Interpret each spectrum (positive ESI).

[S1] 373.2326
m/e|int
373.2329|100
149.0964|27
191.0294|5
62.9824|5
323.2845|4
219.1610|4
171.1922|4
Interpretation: Small ions: 149.0964 C10H13O+. Ranked ion formulas (unconfirmed): C18H33N2O6+, score 0.20. Observed at 451 s.

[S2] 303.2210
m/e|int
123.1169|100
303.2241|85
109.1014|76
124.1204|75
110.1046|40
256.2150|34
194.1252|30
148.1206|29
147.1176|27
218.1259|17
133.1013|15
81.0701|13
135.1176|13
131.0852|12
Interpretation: Small ions: 123.1169 C9H15+, 109.1014 C8H13+, 81.0701 C6H9+. Observed at 380 s.

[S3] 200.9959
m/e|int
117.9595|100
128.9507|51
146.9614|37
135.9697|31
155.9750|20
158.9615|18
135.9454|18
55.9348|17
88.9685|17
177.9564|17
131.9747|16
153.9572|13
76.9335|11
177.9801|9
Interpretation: Likely inorganic or metal-containing ion. Estimated probability 0.80. Observed at 719 s.

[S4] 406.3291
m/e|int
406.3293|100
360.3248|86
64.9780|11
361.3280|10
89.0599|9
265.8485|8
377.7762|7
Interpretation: Mass differences fit CH2O2 to 360.3248. Best ion formula, uncertain: C23H45NNaO3+. This scan alone may not settle the call. Estimated probability 0.80. Observed at 499 s.
Structure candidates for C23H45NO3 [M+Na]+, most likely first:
  Serinolamide A, CCCCCCCCCCCCCC=CCCC(=O)N(C)C(CO)COC (29%)
  something else (71%)

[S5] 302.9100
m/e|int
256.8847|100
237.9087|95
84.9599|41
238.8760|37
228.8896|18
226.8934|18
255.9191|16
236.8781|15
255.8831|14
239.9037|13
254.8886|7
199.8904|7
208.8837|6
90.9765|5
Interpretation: Likely inorganic or metal-containing ion. Estimated probability 0.80. Observed at 719 s.

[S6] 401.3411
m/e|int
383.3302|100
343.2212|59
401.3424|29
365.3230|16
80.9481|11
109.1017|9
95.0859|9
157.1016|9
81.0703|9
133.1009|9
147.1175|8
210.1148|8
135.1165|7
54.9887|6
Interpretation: Mass differences fit H2O to 383.3302. C27H45O2+; most likely C27H44O2 as [M+H]+. No structure assigned. Likely class: Steroids and steroid derivatives. Estimated probability 0.86. Observed at 428 s.
Structure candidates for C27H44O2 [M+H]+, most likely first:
  alfacalcidol, C=C1C(=CC=C2CCCC3(C)C2CCC3C(C)CCCC(C)C)CC(O)CC1O (32%)
  cholesta-5,7-dien-3beta,25-diol, CC(CCCC(C)(C)O)C1CCC2C3=CC=C4CC(O)CCC4(C)C3CCC21C (9%)
  Colestolone, CC(C)CCCC(C)C1CC(=O)C2=C3CCC4CC(O)CCC4(C)C3CCC21C (5%)
  something else (54%)

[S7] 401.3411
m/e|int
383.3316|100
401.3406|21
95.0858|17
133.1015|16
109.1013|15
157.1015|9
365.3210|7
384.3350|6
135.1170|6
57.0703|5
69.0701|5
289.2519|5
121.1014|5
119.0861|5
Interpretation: Mass differences fit H2O to 383.3316. [M+H]+ of C27H44O2; a weak lead is 7-Oxocholesterol, CC(C)CCCC(C)C1CCC2C3C(=O)C=C4CC(O)CCC4(C)C3CCC12C or something close to it. Likely class: Steroids and steroid derivatives. Estimated probability 0.54. Observed at 504 s.
Structure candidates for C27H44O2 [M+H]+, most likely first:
  7-Oxocholesterol, CC(C)CCCC(C)C1CCC2C3C(=O)C=C4CC(O)CCC4(C)C3CCC12C (16%)
  alfacalcidol, C=C1C(=CC=C2CCCC3(C)C2CCC3C(C)CCCC(C)C)CC(O)CC1O (12%)
  cholesta-5,7-dien-3beta,25-diol, CC(CCCC(C)(C)O)C1CCC2C3=CC=C4CC(O)CCC4(C)C3CCC21C (6%)
  C=C1CCC(O)CC1=CC=C1CC(O)CC2(C)C1CCC2C(C)CCCC(C)C (4%)
  cholesta-5,7-dien-3beta,4beta-diol, CC(C)CCCC(C)C1CCC2C3=CC=C4C(O)C(O)CCC4(C)C3CCC21C (4%)
  something else (58%)

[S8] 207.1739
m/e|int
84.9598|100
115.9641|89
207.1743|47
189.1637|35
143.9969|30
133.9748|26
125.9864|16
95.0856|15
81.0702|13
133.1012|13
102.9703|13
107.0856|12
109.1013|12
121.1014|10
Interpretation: Mass differences fit H2O to 189.1637. Fragments: 189.1637 C14H21+, 133.1012 C10H13+, 95.0856 C7H11+, 81.0702 C6H9+. The ion is C14H23O+. Some main peaks are unassigned, so the spectrum may be mixed. Observed at 430 s.

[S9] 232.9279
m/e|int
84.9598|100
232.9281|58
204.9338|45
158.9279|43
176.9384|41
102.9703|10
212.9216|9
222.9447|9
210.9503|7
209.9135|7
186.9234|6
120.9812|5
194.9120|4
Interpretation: Likely inorganic or metal-containing ion. Estimated probability 0.80. Observed at 722 s.

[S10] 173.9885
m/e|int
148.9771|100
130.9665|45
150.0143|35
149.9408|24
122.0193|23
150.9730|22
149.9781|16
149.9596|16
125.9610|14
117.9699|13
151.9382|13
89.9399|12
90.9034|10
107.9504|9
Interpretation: Likely inorganic or metal-containing ion. Estimated probability 0.80. Observed at 720 s.

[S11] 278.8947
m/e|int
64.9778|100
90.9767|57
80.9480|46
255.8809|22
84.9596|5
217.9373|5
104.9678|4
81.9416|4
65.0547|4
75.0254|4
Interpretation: Likely inorganic or metal-containing ion. Estimated probability 0.80. Observed at 717 s.

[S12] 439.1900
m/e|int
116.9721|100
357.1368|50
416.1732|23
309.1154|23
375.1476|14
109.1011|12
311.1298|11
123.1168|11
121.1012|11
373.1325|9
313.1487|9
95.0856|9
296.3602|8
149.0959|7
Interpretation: Small ions: 123.1168 C9H15+, 121.1012 C9H13+, 109.1011 C8H13+, 95.0856 C7H11+. Observed at 419 s.

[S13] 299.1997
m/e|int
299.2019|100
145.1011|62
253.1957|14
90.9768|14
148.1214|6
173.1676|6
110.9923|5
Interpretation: Mass differences fit CH2O2 to 253.1957. Assigned ions: 253.1957 C19H25+, 145.1011 C11H13+. Best ion formula, uncertain: C20H27O2+. Estimated probability 0.86. Observed at 477 s.

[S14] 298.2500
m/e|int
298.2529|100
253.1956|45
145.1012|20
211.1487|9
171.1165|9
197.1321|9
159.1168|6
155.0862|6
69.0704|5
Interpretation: Small ions: 69.0704 C5H9+. Observed at 387 s.

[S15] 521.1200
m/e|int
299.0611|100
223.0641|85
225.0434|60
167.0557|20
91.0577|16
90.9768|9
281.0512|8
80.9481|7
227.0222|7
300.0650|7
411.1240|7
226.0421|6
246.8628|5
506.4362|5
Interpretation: Likely siloxane background ion. Estimated probability 0.95. Observed at 546 s.

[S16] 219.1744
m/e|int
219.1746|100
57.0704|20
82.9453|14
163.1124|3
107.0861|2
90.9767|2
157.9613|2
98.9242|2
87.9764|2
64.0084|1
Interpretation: Mass differences fit C4H8 to 163.1124. The ion is C15H23O+. This scan alone may not settle the call. Estimated probability 0.97. Observed at 394 s.
Structure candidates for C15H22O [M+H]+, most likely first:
  3,5-Di-tert-butylbenzaldehyde, CC(C)(C)c1cc(C=O)cc(C(C)(C)C)c1 (11%)
  something else (89%)

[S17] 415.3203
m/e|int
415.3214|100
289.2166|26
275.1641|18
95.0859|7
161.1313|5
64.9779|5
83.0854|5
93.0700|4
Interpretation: The ion is C27H43O3+. This scan alone may not settle the call. Estimated probability 0.95. Observed at 431 s.
Structure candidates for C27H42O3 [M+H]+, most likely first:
  CCCCCCC(C)(C)c1cc2c(c3c1CCCO3)C1CC(O)CCC1C(C)(C)O2 (6%)
  CCCCCCC(C)(C)c1cc(OC(C)C)c2c(c1)OC(C)(C)C1CCC(=O)CC21 (5%)
  C=C(CCC(C)C1CCC2=C3OC(=O)C4CC(O)CCC4(C)C3CCC21C)C(C)C (5%)
  something else (84%)

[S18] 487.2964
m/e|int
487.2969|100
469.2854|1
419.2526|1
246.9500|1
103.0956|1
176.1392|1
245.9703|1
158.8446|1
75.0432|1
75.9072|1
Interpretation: Mass differences fit H2O to 469.2854. Best ion formula, uncertain: C26H44N2NaO3S+. Another ion of the same compound would help confirm this. Observed at 411 s.

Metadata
Species: Rattus norvegicus
Acquired on: Q Exactive
Preparation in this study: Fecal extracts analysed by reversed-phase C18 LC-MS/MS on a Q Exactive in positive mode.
Material: feces
Treatment: prebiotic diet
Setting: normal light-dark cycle
Project: ONR Primary - Rat - fecal
MassIVE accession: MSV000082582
